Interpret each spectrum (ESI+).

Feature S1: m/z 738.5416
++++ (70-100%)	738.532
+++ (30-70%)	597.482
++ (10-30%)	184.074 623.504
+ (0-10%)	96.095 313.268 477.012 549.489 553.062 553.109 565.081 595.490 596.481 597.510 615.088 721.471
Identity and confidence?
Ranked ion formulas (unconfirmed): C42H77NO7P+ (score 0.58, explains 72%). The first would be C42H76NO7P as [M+H]+. If C42H77NO7P+: fragments: 596.481 C35H67NO4P+, 184.074 C5H15NO4P+. Eluted at 335 s.

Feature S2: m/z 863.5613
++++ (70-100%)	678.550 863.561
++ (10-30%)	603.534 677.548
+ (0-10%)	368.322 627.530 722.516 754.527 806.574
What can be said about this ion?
Ion formula C45H84O13P+; adduct and structure open. This ion alone may not settle the call. Eluted at 363 s.

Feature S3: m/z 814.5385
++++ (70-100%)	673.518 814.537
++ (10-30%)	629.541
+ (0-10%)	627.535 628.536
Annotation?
Ion formula probably C47H77NO8P+. Eluted at 368 s.

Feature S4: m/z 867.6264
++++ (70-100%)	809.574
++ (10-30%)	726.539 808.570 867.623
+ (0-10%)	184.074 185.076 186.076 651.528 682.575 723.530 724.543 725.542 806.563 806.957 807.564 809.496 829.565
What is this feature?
Tentatively the lipid SM 45:7;O2 (C50H89N2O6P, [M+Na]+). Eluted at 369 s.

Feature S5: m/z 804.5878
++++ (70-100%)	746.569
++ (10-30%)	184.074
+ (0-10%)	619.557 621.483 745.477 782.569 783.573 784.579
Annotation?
Ion formula probably C47H83NO7P+. This spectrum alone may not be enough to confirm it. Eluted at 379 s.

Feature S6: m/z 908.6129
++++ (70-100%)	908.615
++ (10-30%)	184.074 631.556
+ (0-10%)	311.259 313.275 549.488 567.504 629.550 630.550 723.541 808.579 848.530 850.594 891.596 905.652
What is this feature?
Ion formula probably C47H89NO13P+. What was isolated is the M+2 isotope of that ion. Eluted at 382 s.

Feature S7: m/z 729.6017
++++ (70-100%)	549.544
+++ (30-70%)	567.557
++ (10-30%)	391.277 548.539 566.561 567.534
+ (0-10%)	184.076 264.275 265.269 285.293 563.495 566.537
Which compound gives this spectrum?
Losses from the precursor: C6H10O5 to 567.557, C6H12O6 to 549.544. Eluted at 395 s.

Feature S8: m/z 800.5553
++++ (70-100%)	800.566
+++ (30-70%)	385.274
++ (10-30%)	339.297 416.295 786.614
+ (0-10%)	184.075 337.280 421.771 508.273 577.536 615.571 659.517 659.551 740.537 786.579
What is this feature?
Assigned ions: 740.537 C45H75NO5P+, 184.075 C5H15NO4P+. C47H79NO7P+; most likely C47H78NO7P as [M+H]+. No structure assigned. Eluted at 411 s.

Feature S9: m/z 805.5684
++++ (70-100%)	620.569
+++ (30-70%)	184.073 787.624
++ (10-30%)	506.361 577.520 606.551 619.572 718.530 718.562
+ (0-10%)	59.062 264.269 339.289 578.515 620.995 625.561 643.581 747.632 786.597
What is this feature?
Fragments: 506.361 C26H53NO6P+, 184.073 C5H15NO4P+. Ion formula probably C42H82N2O10P+. Eluted at 411 s.

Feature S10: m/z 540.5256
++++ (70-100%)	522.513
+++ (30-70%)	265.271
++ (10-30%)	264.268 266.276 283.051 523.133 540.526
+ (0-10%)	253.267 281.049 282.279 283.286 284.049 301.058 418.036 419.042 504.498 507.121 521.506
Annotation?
Ion formula probably C34H68NO3+. What was isolated is the M+2 isotope of that ion. Eluted at 415 s.

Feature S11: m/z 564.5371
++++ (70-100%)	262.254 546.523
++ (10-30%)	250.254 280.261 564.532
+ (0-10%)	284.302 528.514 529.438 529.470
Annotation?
Fragment formulas: 546.523 C36H68NO2+, 262.254 C18H32N+, 250.254 C17H32N+. Tentatively the lipid Cer 36:2;O2 (C36H69NO3, [M+H]+). Eluted at 425 s.

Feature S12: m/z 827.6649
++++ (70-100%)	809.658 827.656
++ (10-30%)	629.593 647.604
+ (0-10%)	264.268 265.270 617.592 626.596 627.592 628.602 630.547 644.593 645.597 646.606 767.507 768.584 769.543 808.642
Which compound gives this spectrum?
Losses from the precursor: H2O to 809.658, C6H12O6 to 647.604. Eluted at 445 s.

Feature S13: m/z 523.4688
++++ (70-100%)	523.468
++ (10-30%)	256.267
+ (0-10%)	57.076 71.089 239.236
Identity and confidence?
Ion formula probably C31H64NaO4+. This ion alone may not settle the call. Eluted at 448 s.

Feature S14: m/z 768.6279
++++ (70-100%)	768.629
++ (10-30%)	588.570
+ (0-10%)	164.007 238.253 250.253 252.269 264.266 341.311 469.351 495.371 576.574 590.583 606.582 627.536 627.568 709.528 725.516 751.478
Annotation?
Losses from the precursor: C6H10O5 to 606.582, C6H12O6 to 588.570. Eluted at 452 s.

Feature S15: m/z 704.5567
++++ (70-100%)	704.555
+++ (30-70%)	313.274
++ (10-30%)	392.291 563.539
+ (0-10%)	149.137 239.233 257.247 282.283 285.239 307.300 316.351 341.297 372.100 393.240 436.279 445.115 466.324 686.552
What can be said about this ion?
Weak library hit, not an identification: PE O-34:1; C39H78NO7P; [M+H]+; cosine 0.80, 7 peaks. Losses from the precursor: C2H8NO4P to 563.539. Eluted at 459 s.

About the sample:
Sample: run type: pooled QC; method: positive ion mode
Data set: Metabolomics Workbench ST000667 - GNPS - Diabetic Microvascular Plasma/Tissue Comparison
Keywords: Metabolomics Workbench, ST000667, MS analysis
